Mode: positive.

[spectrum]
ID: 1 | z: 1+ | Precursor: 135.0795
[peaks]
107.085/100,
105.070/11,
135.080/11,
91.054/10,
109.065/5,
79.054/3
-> Ion C9H11O+, likely [M+H]+ of C9H10O; structure open. Likely class: Benzene and substituted derivatives. (p = 0.88). Retention 4.4 min.
Peak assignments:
  m/z 91.054 C7H7+ (C2H4O lost)
  m/z 105.070 C8H9+ (CH2O lost)
  m/z 107.085 C8H11+ (CO lost)
  m/z 109.065 C7H9O+ (C2H2 lost)
  m/z 135.080 C9H11O+ (precursor)
Chance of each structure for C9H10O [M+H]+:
  3,4-Dimethylbenzaldehyde, Cc1ccc(C=O)cc1C 15%
  2,4-Dimethylbenzaldehyde, Cc1ccc(C=O)c(C)c1 7%
  3,5-Dimethylbenzaldehyde, Cc1cc(C)cc(C=O)c1 4%
  other 74%

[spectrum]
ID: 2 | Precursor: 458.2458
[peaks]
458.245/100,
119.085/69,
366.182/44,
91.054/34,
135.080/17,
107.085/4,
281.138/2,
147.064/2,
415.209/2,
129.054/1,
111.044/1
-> By mass alone: 119.085 C9H11+, 107.085 C8H11+, 91.054 C7H7+. Formula: undetermined. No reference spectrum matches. Retention 4.5 min.

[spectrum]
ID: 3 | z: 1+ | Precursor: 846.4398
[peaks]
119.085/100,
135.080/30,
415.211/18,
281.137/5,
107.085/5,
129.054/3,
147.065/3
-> [2M+NH4]+ of C24H30O6; a weak lead is Dimethyldibenzylidene sorbitol, Cc1ccc(C2OC3COC(c4ccc(C)c(C)c4)OC3C(C(O)CO)O2)cc1C or something close to it. Another ion of the same compound would help confirm this. (p = 0.53). Retention 4.5 min.
Peak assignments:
  m/z 107.085 C8H11+
  m/z 119.085 C9H11+
  m/z 135.080 C9H11O+
  m/z 281.137 C15H21O5+
  m/z 415.211 C24H31O6+

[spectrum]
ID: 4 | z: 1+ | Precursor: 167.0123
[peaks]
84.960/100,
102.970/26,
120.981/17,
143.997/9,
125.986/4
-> Reads as inorganic or metal-containing ion. (p = 0.80). Retention 4.6 min.

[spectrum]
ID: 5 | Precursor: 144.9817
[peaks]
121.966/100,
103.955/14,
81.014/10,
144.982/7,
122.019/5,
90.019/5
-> Reads as inorganic or metal-containing ion. (p = 0.80). Retention 4.6 min.

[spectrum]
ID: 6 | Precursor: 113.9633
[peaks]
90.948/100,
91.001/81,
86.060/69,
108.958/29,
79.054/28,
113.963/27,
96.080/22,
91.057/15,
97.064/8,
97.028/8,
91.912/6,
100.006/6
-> Formula: undetermined. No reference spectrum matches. Retention 4.7 min.

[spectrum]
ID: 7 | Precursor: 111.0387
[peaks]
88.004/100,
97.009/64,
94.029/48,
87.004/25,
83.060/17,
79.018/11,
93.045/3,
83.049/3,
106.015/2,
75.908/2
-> Formula: undetermined. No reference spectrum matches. Retention 4.7 min.

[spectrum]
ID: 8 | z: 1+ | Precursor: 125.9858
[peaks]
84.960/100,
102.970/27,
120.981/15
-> Likely calcium adduct ion: CaC3H4NO2+. (p = 0.65). Retention 4.7 min.

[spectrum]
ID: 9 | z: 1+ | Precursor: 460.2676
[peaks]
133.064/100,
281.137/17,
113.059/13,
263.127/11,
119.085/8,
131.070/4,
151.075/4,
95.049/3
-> Best ion formula, uncertain: C26H38NO6+. (p = 0.84). Retention 4.8 min.
Peak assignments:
  m/z 113.059 C6H9O2+
  m/z 119.085 C9H11+
  m/z 131.070 C6H11O3+
  m/z 133.064 C9H9O+
  m/z 263.127 C15H19O4+
  m/z 281.137 C15H21O5+

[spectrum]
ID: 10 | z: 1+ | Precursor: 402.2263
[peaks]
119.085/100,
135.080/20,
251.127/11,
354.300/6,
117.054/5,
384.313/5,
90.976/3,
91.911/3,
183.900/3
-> Ion C23H32NO5+, likely [M+NH4]+ of C23H28O5; structure open. (p = 0.88). Retention 4.8 min.
Peak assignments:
  m/z 117.054 C5H9O3+
  m/z 119.085 C9H11+
  m/z 135.080 C9H11O+
  m/z 251.127 C14H19O4+

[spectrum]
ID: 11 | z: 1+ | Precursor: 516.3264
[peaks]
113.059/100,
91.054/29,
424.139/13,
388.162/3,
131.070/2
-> By mass alone: 91.054 C7H7+. Ranked ion formulas (unconfirmed): C25H46N3O8+, score 0.12. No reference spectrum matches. Retention 4.8 min.

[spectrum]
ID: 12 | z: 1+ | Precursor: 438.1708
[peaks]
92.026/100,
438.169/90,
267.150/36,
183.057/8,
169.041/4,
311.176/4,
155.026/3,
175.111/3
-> Formula: undetermined. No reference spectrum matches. Retention 4.9 min.

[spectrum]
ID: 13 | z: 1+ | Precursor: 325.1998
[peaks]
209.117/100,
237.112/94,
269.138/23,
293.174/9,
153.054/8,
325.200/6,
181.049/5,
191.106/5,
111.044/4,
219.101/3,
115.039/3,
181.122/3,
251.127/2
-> Ion C18H29O5+, likely [M+H]+ of C18H28O5; structure open. (p = 0.84). Retention 4.9 min.
Peak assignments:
  m/z 111.044 C6H7O2+
  m/z 153.054 C8H9O3+
  m/z 181.049 C9H9O4+
  m/z 191.106 C12H15O2+
  m/z 209.117 C12H17O3+
  m/z 237.112 C13H17O4+ (C5H12O lost)
  m/z 269.138 C14H21O5+ (C4H8 lost)
  m/z 293.174 C17H25O4+ (CH4O lost)
  m/z 325.200 C18H29O5+ (precursor)

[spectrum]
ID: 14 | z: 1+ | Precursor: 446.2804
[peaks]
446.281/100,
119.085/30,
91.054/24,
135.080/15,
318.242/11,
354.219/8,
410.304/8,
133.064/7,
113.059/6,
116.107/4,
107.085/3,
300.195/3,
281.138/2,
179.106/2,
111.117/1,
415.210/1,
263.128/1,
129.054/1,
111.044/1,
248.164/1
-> Tentatively Strepthonium A, CC(C)(C)CC(C)(C)c1ccc(OCCOCC[N+](C)(C)Cc2ccccc2)c(Cl)c1 (C27H41ClNO2, [M]+). This scan alone may not settle the call. (p = 0.59). Retention 4.9 min.
Peak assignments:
  m/z 91.054 C7H7+
  m/z 107.085 C8H11+
  m/z 113.059 C6H9O2+
  m/z 116.107 C6H14NO+
  m/z 119.085 C9H11+
  m/z 133.064 C9H9O+
  m/z 135.080 C9H11O+
  m/z 179.106 C11H15O2+
  m/z 300.195 C19H26NO2+
  m/z 318.242 C20H32NO2+
  m/z 354.219 C20H33ClNO2+ (C7H8 lost)
  m/z 410.304 C27H40NO2+ (HCl lost)
  m/z 446.281 C27H41ClNO2+ (precursor)
Chance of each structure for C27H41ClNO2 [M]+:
  Strepthonium A, CC(C)(C)CC(C)(C)c1ccc(OCCOCC[N+](C)(C)Cc2ccccc2)c(Cl)c1 59%
  other 41%

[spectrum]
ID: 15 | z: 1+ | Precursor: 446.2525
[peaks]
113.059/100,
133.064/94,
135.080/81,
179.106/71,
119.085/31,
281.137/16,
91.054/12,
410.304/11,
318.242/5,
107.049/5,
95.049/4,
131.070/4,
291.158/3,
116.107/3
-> Tentatively C=C(C)C(=O)OCCOCCOc1ccc(C(C)(C)c2ccc(OCCO)cc2)cc1 (C25H32O6, [M+NH4]+). Likely class: Benzene and substituted derivatives. (p = 0.65). Retention 4.9 min.
Peak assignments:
  m/z 91.054 C7H7+
  m/z 95.049 C6H7O+
  m/z 107.049 C7H7O+
  m/z 113.059 C6H9O2+
  m/z 119.085 C9H11+
  m/z 133.064 C9H9O+
  m/z 135.080 C9H11O+
  m/z 179.106 C11H15O2+
  m/z 281.137 C15H21O5+
  m/z 318.242 C20H32NO2+
Chance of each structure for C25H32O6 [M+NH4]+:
  C=C(C)C(=O)OCCOCCOc1ccc(C(C)(C)c2ccc(OCCO)cc2)cc1 65%
  other 35%

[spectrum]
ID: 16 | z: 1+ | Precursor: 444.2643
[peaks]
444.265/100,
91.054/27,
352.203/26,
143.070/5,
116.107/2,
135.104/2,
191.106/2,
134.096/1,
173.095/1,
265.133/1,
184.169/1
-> By mass alone: 91.054 C7H7+. Ranked ion formulas (unconfirmed): C26H39NO3P+, score 0.20. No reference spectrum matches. Retention 5.0 min.

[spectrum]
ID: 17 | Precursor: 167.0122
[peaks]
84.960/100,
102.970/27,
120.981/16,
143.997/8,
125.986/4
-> Reads as inorganic or metal-containing ion. (p = 0.80). Retention 5.0 min.

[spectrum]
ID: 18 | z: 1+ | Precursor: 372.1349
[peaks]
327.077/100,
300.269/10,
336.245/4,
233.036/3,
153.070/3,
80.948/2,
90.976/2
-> Best ion formula, uncertain: C20H23NO4P+. (p = 0.50). Retention 5.1 min.
Peak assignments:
  m/z 327.077 C18H16O4P+ (C2H7N lost)

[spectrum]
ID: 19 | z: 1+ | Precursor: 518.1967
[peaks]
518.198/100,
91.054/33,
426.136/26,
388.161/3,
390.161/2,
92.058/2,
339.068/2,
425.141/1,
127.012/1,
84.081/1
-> By mass alone: 91.054 C7H7+. Ranked ion formulas (unconfirmed): C21H32N3O12+, score 0.12. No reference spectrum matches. Retention 5.1 min.

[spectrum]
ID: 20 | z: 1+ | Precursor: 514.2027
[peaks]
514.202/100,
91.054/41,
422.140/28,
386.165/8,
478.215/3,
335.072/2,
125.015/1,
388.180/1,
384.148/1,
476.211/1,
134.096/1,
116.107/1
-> Ranked ion formulas (unconfirmed): C20H37NO12P+, score 0.52. Under C20H37NO12P+: main product ions: 422.140 C13H29NO12P+, 335.072 C9H20O11P+, 91.054 C7H7+. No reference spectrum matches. Retention 5.1 min.

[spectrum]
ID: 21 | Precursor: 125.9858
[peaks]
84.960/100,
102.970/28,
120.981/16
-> Likely calcium adduct ion: CaC3H4NO2+. (p = 0.65). Retention 5.1 min.

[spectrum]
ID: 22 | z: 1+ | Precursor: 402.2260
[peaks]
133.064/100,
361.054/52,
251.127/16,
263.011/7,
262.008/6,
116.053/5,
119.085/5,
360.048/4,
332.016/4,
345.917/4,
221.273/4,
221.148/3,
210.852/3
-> Ion C23H32NO5+, likely [M+NH4]+ of C23H28O5; structure open. Likely class: Benzene and substituted derivatives. This scan alone may not settle the call. (p = 0.93). Retention 5.2 min.
Peak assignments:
  m/z 119.085 C9H11+
  m/z 133.064 C9H9O+
  m/z 251.127 C14H19O4+
Chance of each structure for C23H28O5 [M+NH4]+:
  C=C(C)C(=O)OCCOc1ccc(C(C)(C)c2ccc(OCCO)cc2)cc1 (in silico) 18%
  other 82%

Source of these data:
Organism or sample type: Homo sapiens
MS platform: Q Exactive
This injection: clinical group: no disease reported; method: C18 reverse phase, ESI positive, Q Exactive; extract: methanol-water (1:1); material: tooth powder
Project: phase2 1000 teeth
Tags: Teeth, Stains
Repository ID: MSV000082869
